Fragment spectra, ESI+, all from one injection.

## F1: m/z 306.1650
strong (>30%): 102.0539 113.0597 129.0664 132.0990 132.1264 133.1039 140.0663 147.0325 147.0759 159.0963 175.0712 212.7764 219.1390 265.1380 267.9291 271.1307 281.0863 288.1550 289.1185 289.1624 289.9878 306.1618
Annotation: Precursor loses H2O to 288.1550. By mass alone: 102.0539 C4H8NO2+. No confident formula. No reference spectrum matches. Observed at 49 s.

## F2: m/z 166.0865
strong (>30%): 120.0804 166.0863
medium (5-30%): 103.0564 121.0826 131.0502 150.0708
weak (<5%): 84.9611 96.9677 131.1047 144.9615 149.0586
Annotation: Precursor loses H2O + NH3 to 131.0502, CH2O2 to 120.0804. Likely Phenylalanine, NC(Cc1ccccc1)C(=O)O (C9H11NO2, [M+H]+). Likely class: Carboxylic acids and derivatives. This scan alone may not settle the call. Confidence 0.82. Observed at 49 s.
Ranked candidates for C9H11NO2 [M+H]+: Phenylalanine, NC(Cc1ccccc1)C(=O)O, p=0.82; other, p=0.18

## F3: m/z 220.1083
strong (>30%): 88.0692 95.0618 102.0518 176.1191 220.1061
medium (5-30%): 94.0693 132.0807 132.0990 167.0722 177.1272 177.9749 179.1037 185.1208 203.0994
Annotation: Precursor loses CO2 to 176.1191. Best ion formula, uncertain: C11H14N3O2+. The call may need more than this one scan. Observed at 51 s.

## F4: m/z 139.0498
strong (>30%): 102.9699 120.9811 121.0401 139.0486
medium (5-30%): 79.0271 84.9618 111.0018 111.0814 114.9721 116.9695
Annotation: Precursor loses H2O to 121.0401. The ion is C6H7N2O2+. This scan alone may not settle the call. Much of the strong signal is not assigned to this ion. Observed at 62 s.

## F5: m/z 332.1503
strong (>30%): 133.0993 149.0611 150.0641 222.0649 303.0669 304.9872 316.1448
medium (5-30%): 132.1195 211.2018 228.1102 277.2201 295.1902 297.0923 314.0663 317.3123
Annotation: The ion is C18H22NO5+. This scan alone may not settle the call. Much of the strong signal is not assigned to this ion. Observed at 63 s.

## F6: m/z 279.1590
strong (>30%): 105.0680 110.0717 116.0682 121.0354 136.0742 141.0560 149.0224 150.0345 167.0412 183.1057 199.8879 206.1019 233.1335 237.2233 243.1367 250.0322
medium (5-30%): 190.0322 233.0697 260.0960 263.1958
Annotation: Precursor loses 2 H2O to 243.1367. Main product ions: 243.1367 C16H19O2+, 149.0224 C8H5O3+. Best ion formula, uncertain: C16H23O4+. Much of the strong signal is not assigned to this ion. Observed at 69 s.

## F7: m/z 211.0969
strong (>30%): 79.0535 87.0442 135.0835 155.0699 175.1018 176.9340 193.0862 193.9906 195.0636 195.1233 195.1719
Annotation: Precursor loses H2O to 193.0862, C5H8O4 to 79.0535. Peaks explained: 195.0636 C10H11O4+, 155.0699 C8H11O3+, 87.0442 C4H7O2+, 79.0535 C6H7+. Best ion formula, uncertain: C11H15O4+. Observed at 72 s.

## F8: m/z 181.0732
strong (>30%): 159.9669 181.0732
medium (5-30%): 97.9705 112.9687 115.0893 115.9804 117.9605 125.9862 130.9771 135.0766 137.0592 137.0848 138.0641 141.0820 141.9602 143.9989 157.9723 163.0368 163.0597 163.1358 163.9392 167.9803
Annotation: Reads as inorganic or metal-containing ion. This scan alone may not settle the call. Confidence 0.75. Observed at 75 s.

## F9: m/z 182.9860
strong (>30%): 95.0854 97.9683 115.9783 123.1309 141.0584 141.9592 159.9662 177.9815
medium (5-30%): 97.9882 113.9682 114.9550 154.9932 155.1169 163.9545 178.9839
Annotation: Reads as inorganic or metal-containing ion. This scan alone may not settle the call. Confidence 0.76. Observed at 81 s.

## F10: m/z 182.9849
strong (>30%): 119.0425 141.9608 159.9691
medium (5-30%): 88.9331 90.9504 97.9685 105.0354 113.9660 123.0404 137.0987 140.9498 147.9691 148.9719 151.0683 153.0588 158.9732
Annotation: Reads as inorganic or metal-containing ion. This scan alone may not settle the call. Confidence 0.78. Observed at 91 s.

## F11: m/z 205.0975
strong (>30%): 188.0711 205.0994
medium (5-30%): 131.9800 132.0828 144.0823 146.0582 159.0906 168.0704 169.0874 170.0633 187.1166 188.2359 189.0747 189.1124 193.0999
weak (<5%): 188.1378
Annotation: Precursor loses NH3 to 188.0711, CH2O2 to 159.0906. The ion is C11H13N2O2+. This scan alone may not settle the call. Observed at 100 s.

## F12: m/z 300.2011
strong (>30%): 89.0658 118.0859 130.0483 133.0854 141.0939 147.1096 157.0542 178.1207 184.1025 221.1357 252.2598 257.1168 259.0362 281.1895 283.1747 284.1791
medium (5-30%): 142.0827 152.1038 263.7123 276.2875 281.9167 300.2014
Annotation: Precursor loses NH3 to 283.1747. The ion is C12H30NO7+. This scan alone may not settle the call. Much of the strong signal is not assigned to this ion. Observed at 117 s.

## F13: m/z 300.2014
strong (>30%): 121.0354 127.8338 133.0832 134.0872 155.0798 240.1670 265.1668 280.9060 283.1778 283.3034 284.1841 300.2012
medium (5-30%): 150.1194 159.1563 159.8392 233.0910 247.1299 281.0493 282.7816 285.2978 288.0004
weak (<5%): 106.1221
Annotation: The ion is C12H30NO7+. This scan alone may not settle the call. Much of the strong signal is not assigned to this ion. Observed at 121 s.

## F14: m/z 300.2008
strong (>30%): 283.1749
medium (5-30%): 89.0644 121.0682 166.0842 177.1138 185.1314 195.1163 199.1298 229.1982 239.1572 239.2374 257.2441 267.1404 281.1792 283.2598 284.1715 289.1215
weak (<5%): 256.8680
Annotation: Precursor loses NH3 to 283.1749. The ion is C12H30NO7+. This scan alone may not settle the call. Much of the strong signal is not assigned to this ion. Observed at 122 s.

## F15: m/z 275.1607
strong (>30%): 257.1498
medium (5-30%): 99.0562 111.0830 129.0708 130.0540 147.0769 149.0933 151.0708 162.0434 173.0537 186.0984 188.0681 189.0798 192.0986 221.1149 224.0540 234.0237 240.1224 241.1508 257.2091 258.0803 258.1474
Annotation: Precursor loses H2O to 257.1498, H2O + NH3 to 240.1224. Best ion formula, uncertain: C12H23N2O5+. This scan alone may not settle the call. Confidence 0.81. Observed at 127 s.
Ranked candidates: 2-[[(E)-hept-2-enoyl]amino]pentanedioic acid, CCCCC=CC(=O)NC(CCC(=O)O)C(=O)O as [M+NH4]+, p=0.11; N(2)-(3-hydroxy-3-methylhexanoyl)-glutamine, CCCC(C)(O)CC(=O)NC(CCC(N)=O)C(=O)O as [M+H]+, p=0.06; other, p=0.83

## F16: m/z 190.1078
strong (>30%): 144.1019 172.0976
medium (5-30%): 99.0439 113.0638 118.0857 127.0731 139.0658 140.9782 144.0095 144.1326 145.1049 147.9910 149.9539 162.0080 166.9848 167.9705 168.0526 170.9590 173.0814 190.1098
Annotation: Precursor loses H2O to 172.0976, CH2O2 to 144.1019. The ion is C8H16NO4+. Likely class: Carboxylic acids and derivatives. This scan alone may not settle the call. Confidence 0.97. Observed at 128 s.

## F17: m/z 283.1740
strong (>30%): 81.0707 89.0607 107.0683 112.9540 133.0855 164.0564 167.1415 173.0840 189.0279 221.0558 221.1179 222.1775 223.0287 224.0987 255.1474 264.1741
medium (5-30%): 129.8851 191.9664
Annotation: Precursor loses C3H9N to 224.0987. By mass alone: 89.0607 C4H9O2+, 81.0707 C6H9+. Possible markers: 89.0607 (polyethylene glycol unit). No confident formula. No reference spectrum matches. Observed at 128 s.

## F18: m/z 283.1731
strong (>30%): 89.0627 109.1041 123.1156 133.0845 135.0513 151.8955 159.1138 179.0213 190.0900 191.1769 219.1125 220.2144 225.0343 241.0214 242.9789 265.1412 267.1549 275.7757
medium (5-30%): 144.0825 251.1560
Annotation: The ion is C12H27O7+. This scan alone may not settle the call. Much of the strong signal is not assigned to this ion. Observed at 131 s.

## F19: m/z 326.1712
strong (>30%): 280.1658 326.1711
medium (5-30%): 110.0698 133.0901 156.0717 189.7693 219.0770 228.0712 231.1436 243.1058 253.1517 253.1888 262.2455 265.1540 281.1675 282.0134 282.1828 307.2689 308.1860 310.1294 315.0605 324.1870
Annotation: Precursor loses CO2 to 282.1828, CH2O2 to 280.1658. Best ion formula, uncertain: C15H24N3O5+. This scan alone may not settle the call. Observed at 133 s.

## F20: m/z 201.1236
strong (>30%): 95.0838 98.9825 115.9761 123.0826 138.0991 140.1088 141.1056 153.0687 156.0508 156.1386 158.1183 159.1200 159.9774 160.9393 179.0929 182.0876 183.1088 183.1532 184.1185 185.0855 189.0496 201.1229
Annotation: Precursor loses HNCO to 158.1183. The ion is C9H17N2O3+. This scan alone may not settle the call. Much of the strong signal is not assigned to this ion. Observed at 137 s.

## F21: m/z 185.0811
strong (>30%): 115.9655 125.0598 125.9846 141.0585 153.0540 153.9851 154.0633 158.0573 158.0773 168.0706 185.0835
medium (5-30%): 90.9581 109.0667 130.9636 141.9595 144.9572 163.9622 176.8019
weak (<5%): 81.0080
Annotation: Precursor loses CH4O to 153.0540, C2H4O2 to 125.0598. No confident formula. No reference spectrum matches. Observed at 140 s.

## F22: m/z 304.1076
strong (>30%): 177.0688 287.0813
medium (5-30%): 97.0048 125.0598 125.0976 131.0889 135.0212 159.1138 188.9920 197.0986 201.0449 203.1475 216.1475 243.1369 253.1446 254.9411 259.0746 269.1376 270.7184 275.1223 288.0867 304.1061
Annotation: Precursor loses NH3 to 287.0813. Main product ions: 287.0813 C18H11N2O2+, 177.0688 C14H9+. Best ion formula, uncertain: C18H14N3O2+. Confidence 0.58. Observed at 141 s.

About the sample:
Organism: Homo sapiens
Acquired on: maXis
Clinical group: healthy
Time: week 9
Method: C18 positive ESI, maXis Q-TOF
Material: skin swab, Arm
Treatment: personal products resumed
Data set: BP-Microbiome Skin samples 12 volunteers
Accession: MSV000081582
